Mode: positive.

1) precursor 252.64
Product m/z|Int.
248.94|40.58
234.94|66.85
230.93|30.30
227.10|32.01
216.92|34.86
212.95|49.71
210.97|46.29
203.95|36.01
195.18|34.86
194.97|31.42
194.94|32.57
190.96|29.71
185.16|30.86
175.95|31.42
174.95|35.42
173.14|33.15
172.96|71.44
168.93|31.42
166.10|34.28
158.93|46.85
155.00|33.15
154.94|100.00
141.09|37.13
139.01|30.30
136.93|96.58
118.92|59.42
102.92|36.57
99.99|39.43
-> Reads as inorganic or metal-containing ion. Elutes at 417 s.

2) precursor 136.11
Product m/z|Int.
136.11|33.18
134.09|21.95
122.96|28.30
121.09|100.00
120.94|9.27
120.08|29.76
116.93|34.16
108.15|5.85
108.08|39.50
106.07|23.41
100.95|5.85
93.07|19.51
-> The ion is C9H14N+. This scan alone may not settle the call. Elutes at 418 s.

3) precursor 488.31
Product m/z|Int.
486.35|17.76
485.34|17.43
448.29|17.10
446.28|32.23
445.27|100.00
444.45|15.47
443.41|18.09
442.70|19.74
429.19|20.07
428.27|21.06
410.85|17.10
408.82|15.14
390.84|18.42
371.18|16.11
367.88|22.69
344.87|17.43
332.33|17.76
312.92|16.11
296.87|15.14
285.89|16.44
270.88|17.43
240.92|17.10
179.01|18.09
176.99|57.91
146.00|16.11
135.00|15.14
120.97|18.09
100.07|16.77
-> Ion formula probably C23H48NNaO6P+. Elutes at 419 s.

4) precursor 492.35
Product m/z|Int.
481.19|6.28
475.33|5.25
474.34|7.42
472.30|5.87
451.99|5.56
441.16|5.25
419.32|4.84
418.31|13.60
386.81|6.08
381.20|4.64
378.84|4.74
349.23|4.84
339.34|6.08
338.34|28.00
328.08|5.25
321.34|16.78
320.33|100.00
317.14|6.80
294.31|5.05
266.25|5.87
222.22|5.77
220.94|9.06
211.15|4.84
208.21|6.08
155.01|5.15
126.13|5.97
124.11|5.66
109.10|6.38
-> Ion formula probably C25H51NO6P+. This scan alone may not settle the call. Elutes at 422 s.

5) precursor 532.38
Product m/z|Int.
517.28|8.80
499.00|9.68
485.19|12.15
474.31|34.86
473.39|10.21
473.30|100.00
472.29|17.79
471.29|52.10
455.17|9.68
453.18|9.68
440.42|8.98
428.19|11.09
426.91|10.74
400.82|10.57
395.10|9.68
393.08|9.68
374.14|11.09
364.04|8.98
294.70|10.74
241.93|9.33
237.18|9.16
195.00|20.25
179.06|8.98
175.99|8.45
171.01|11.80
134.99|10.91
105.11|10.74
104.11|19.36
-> Ion formula probably C26H56NNaO6P+. Elutes at 426 s.

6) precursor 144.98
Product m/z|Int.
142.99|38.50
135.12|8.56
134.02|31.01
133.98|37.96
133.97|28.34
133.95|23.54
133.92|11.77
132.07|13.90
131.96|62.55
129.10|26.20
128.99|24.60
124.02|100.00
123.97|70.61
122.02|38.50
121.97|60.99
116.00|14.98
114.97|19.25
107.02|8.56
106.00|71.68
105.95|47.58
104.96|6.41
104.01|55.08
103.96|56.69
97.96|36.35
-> Reads as inorganic or metal-containing ion. This scan alone may not settle the call. Elutes at 435 s.

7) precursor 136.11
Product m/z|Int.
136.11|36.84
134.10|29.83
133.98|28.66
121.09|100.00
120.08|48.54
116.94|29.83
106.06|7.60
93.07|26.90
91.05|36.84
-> The ion is C9H14N+. Elutes at 451 s.

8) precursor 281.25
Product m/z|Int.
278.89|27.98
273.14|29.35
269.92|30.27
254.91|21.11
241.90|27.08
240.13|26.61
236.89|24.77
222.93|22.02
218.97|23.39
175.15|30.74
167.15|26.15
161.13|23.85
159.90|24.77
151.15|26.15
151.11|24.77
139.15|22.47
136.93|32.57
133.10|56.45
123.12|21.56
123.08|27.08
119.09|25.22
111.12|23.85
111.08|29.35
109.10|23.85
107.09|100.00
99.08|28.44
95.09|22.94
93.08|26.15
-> Ion formula probably C18H33O2+. Elutes at 469 s.

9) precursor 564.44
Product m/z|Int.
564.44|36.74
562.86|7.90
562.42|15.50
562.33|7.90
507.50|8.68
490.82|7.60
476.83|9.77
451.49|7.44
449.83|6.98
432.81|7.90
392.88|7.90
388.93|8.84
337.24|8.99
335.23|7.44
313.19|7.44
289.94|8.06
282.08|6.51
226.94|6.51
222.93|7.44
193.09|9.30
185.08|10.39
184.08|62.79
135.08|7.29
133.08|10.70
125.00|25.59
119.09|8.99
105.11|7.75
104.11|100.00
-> Probably LPC O-22:1, C30H62NO6P, as [M+H]+. Elutes at 479 s.

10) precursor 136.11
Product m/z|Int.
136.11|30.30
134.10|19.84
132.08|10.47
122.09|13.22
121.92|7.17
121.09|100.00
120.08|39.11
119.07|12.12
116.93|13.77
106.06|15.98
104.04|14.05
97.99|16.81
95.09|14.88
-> The ion is C9H14N+. Class: Pyridines and derivatives. This scan alone may not settle the call. Elutes at 486 s.

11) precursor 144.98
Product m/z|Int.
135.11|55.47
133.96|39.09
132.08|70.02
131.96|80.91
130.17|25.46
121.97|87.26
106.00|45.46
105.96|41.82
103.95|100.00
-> Reads as inorganic or metal-containing ion. This scan alone may not settle the call. Elutes at 508 s.

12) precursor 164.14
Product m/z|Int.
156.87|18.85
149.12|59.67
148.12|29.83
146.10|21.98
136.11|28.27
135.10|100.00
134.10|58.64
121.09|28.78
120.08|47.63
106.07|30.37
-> Ion formula probably C11H18N+. This scan alone may not settle the call. Elutes at 511 s.

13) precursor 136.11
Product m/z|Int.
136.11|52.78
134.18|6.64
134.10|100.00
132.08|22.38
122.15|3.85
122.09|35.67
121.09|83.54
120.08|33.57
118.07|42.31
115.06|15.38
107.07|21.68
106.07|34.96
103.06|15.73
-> The ion is C9H14N+. Elutes at 519 s.

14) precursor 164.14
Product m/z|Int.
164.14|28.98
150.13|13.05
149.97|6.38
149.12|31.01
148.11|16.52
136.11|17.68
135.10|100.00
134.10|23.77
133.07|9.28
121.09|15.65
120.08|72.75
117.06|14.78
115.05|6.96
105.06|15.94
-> C11H18N+; most likely C11H17N as [M+H]+. No structure assigned. Elutes at 539 s.

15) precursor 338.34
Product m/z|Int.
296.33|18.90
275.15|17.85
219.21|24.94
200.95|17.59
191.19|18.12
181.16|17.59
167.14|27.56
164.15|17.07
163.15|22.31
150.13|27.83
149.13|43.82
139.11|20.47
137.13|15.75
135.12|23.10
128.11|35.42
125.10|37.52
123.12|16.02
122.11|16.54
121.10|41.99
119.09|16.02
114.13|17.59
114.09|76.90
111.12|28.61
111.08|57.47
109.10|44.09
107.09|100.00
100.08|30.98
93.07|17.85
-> Ion formula probably C22H44NO+. Elutes at 550 s.

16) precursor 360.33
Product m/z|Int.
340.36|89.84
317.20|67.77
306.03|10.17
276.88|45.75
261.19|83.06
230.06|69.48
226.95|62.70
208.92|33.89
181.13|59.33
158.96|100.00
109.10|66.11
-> The ion is C22H43NNaO+. Another ion of the same compound would help confirm this. Elutes at 550 s.

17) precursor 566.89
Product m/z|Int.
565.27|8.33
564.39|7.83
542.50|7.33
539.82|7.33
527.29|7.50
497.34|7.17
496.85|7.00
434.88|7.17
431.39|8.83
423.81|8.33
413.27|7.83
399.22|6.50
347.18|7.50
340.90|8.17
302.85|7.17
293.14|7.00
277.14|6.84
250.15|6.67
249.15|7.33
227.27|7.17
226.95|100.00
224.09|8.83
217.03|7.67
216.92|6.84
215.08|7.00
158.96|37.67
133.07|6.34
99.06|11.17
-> Reads as salt cluster ion (C8O8F12Na5+). This scan alone may not settle the call. Elutes at 569 s.

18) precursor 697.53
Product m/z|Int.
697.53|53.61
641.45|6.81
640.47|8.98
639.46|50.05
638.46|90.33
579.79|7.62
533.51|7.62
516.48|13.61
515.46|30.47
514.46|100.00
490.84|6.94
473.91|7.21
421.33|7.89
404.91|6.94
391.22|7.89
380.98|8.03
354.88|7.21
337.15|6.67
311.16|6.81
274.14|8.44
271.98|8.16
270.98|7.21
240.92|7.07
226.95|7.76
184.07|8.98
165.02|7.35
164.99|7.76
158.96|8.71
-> Ion formula probably C37H75N2NaO6P+. Another ion of the same compound would help confirm this. Elutes at 579 s.

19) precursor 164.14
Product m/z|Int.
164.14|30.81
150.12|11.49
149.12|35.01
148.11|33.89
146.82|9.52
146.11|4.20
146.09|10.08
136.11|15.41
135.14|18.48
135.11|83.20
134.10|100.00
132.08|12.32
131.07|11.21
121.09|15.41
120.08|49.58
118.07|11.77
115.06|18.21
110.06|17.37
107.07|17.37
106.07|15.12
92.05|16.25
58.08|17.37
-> C11H18N+; most likely C11H17N as [M+H]+. No structure assigned. Elutes at 585 s.

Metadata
Source: Homo sapiens
Acquired on: maXis
Method: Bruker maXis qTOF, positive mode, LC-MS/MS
Material: sputum
Extract: ethyl acetate then methanol
Clinical group: cystic fibrosis
Data set: CF Sputum Samples Exacerbation Longitudinal
